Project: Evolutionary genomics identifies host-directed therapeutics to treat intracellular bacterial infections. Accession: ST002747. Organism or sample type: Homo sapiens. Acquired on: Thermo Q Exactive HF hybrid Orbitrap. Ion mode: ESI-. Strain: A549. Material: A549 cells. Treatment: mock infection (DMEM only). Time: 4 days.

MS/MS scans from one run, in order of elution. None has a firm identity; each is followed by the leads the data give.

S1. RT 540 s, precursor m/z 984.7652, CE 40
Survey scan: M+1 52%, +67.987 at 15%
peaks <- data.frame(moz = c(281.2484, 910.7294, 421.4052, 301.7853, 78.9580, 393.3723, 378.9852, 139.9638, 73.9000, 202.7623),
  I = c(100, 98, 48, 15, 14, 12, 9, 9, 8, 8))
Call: A weak lead: PC 46:2, C54H104NO8P, [M+CH3COO]-.
Annotated peaks: m/z 281.2484 C18H33O2- | m/z 393.3723 C26H49O2- | m/z 421.4052 C28H53O2-

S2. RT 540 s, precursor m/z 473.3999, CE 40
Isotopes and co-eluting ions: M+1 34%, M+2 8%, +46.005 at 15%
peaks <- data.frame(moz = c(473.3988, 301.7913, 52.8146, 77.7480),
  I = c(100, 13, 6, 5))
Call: Ion formula probably C31H53O3-. This scan alone may not settle the call.

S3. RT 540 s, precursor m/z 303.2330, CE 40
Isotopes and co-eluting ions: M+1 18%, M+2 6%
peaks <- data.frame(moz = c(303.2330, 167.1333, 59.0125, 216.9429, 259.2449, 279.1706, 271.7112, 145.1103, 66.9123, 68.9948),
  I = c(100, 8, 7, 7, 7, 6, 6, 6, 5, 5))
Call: The ion is C20H31O2-. This scan alone may not settle the call.

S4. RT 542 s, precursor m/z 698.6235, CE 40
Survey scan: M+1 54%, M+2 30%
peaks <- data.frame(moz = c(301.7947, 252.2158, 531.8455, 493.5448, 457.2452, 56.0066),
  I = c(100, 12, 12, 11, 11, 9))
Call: Likely inorganic or metal-containing ion.

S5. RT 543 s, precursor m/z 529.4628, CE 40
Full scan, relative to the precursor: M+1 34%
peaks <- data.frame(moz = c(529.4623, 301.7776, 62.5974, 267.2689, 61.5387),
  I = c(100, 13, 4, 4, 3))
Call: Ion formula probably C35H61O3-. This scan alone may not settle the call.

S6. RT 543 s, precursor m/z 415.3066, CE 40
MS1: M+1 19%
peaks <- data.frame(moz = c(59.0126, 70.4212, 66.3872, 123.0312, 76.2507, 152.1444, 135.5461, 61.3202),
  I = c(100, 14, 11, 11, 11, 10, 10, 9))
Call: Ion formula probably C23H43O6-. This scan alone may not settle the call.

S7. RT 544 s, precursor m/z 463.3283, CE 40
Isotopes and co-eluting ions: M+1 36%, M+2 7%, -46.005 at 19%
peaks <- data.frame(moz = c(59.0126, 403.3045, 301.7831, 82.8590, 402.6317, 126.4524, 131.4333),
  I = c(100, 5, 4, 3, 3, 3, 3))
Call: Ion formula probably C24H47O8-. This scan alone may not settle the call.

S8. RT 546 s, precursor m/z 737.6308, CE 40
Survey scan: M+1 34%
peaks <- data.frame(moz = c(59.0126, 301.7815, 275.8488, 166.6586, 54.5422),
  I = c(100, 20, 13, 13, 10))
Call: Ion formula probably C45H85O7-.

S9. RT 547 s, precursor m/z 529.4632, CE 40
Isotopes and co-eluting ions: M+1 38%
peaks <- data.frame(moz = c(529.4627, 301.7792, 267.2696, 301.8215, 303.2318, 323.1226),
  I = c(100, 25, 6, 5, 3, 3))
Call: Ion formula probably C35H61O3-. This scan alone may not settle the call.

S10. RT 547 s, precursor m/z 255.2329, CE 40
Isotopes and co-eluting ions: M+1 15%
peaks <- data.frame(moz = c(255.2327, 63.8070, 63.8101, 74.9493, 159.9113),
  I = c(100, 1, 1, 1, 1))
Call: Ion formula probably C16H31O2-. This scan alone may not settle the call.

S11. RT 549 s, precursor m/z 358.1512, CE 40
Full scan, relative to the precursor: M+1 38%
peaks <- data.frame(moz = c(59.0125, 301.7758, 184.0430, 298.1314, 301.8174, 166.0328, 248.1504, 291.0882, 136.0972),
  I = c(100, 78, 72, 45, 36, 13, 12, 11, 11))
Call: Ion formula probably C16H24NO8-. Some main peaks are unassigned, so the spectrum may be mixed.

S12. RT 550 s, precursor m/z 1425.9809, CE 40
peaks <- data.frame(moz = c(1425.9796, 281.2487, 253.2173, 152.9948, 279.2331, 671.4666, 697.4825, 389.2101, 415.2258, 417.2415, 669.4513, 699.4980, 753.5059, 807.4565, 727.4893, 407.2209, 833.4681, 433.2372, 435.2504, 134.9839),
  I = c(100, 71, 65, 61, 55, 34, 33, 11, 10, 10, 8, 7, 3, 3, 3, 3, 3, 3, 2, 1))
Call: Ion formula probably C79H143O17P2-.
Annotated peaks: m/z 152.9948 C3H6O5P- | m/z 253.2173 C16H29O2- | m/z 279.2331 C18H31O2- | m/z 281.2487 C18H33O2- | m/z 389.2101 C19H34O6P- | m/z 415.2258 C21H36O6P- | m/z 417.2415 C21H38O6P- | m/z 1425.9796 precursor

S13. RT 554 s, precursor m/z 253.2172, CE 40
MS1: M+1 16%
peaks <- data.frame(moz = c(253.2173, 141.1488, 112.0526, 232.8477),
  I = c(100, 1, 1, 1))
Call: Ion formula probably C16H29O2-. This scan alone may not settle the call.

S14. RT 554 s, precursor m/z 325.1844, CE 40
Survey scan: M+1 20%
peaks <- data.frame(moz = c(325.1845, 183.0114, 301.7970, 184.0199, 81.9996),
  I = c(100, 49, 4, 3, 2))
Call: [M-H]- of C18H30O3S; a weak lead is Dodecylbenzenesulfonic acid, CCCCCCCCCCCCc1ccc(S(=O)(=O)O)cc1 or something close to it.
Annotated peaks: m/z 183.0114 C8H7O3S- | m/z 325.1845 precursor
Ranked candidates for C18H30O3S [M-H]-: Dodecylbenzenesulfonic acid, CCCCCCCCCCCCc1ccc(S(=O)(=O)O)cc1 (63%) | 4-dodecan-3-ylbenzenesulfonic acid, CCCCCCCCCC(CC)c1ccc(S(=O)(=O)O)cc1 (8%) | not listed (29%)

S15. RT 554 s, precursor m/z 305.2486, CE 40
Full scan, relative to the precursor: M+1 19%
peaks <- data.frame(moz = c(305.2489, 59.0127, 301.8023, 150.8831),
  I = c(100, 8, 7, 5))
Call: Ion formula probably C20H33O2-. This scan alone may not settle the call.

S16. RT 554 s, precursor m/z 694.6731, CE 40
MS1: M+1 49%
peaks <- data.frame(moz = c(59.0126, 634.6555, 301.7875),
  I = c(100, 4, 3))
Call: Ion formula probably C44H88NO4-. This scan alone may not settle the call.

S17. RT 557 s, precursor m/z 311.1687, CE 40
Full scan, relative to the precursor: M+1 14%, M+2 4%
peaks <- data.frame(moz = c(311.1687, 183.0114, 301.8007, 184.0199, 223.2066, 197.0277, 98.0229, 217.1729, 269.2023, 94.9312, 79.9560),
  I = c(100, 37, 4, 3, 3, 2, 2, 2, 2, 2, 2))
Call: Ion formula probably C17H27O3S-.
Annotated peaks: m/z 183.0114 C8H7O3S- | m/z 197.0277 C9H9O3S- | m/z 223.2066 C15H27O- | m/z 311.1687 precursor
Ranked candidates for C17H28O3S [M-H]-: 4-undecan-3-ylbenzenesulfonic acid, CCCCCCCCC(CC)c1ccc(S(=O)(=O)O)cc1 (6%) | C11-LAS, CCCCCCC(CCCC)c1ccc(S(=O)(=O)O)cc1 (6%) | 4-undecan-2-ylbenzenesulfonic acid, CCCCCCCCCC(C)c1ccc(S(=O)(=O)O)cc1 (6%) | 4-undecan-4-ylbenzenesulfonic acid, CCCCCCCC(CCC)c1ccc(S(=O)(=O)O)cc1 (in silico) (3%) | 4-undecan-6-ylbenzenesulfonic acid, CCCCCC(CCCCC)c1ccc(S(=O)(=O)O)cc1 (3%) | not listed (76%)

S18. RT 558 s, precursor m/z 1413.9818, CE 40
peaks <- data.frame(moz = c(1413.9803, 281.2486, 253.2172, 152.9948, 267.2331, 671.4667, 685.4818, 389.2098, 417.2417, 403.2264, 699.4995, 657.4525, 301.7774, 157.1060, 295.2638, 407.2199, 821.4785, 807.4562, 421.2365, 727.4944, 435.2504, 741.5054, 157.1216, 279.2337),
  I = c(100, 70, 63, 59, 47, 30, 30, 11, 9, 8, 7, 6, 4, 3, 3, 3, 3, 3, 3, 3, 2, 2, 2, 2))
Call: A weak lead: CL 69:4, C78H144O17P2, [M-H]-. This scan alone may not settle the call.
Annotated peaks: m/z 152.9948 C3H6O5P- | m/z 253.2172 C16H29O2- | m/z 267.2331 C17H31O2- | m/z 281.2486 C18H33O2- | m/z 295.2638 C19H35O2- | m/z 389.2098 C19H34O6P- | m/z 403.2264 C27H31O3- | m/z 407.2199 C19H36O7P- | m/z 417.2417 C21H38O6P- | m/z 421.2365 C20H38O7P- | m/z 1413.9803 precursor

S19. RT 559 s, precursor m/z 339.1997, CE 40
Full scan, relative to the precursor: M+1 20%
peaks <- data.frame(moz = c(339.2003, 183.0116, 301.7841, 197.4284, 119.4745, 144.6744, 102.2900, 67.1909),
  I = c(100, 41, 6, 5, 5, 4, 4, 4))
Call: C19H31O3S-; most likely C19H32O3S as [M-H]-. No structure assigned. This scan alone may not settle the call.
Annotated peaks: m/z 183.0116 C8H7O3S- | m/z 339.2003 precursor
